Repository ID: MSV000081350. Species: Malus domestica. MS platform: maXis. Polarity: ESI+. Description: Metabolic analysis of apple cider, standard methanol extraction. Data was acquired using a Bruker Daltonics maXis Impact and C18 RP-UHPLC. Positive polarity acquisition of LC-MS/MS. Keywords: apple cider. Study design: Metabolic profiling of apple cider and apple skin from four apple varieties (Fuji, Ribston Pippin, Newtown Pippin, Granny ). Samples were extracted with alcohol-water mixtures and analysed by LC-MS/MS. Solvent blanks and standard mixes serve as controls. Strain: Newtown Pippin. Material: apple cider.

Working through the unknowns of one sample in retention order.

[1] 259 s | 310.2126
1. 82.0502/2
2. 83.0612/5 = C4H7N2+
3. 93.0461/1
4. 95.0600/6 = C5H7N2+
5. 100.9913/2
6. 110.0710/100 = C5H8N3+
7. 111.0758/3
8. 131.0016/6
9. 149.0119/11
10. 156.0768/56 = C6H10N3O2+ (loss of C10H18O)
11. 157.0797/4
12. 167.0230/4
13. 193.0400/2
14. 195.0963/2
15. 239.0432/3
16. 310.2147/2 = C16H28N3O3+ precursor
Annotation: Tentatively C10:0 N-Acyl Histidine, CCCCCCCCCC(=O)NC(Cc1cnc[nH]1)C(=O)O (C16H27N3O3, [M+H]+). Class: Carboxylic acids and derivatives.
Structure candidates for C16H27N3O3 [M+H]+, most likely first: C10:0 N-Acyl Histidine, CCCCCCCCCC(=O)NC(Cc1cnc[nH]1)C(=O)O: 0.59 | other: 0.41

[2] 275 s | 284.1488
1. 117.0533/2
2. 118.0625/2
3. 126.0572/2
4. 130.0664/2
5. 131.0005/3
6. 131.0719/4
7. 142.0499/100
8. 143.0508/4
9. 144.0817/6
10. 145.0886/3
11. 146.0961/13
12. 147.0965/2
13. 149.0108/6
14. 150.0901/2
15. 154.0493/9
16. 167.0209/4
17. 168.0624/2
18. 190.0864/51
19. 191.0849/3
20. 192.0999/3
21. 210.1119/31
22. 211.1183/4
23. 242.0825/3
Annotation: Formula candidates: C14H22NO5+ (65% of fragment height). Under C14H22NO5+: peaks explained: 210.1119 C11H16NO3+, 190.0864 C11H12NO2+, 154.0493 C7H8NO3+, 146.0961 C10H12N+, 142.0499 C6H8NO3+. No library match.

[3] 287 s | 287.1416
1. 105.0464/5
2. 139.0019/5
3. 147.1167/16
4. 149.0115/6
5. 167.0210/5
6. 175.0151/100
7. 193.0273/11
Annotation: Low-mass fragments fit 147.1167 C11H15+. Formula candidates: C14H24O4P+ (70% of fragment height). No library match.

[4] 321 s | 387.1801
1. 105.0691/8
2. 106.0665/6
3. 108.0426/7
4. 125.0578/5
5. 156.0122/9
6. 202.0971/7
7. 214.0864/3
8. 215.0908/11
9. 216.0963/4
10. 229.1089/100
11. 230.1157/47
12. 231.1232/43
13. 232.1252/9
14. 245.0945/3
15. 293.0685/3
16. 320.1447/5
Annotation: The ion is C22H27O6+. This scan alone may not settle the call.

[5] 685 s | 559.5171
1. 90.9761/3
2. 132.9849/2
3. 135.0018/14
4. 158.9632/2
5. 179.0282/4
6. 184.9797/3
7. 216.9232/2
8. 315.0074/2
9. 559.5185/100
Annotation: The ion is C34H68N2NaO2+. Another ion of the same compound would help confirm this.
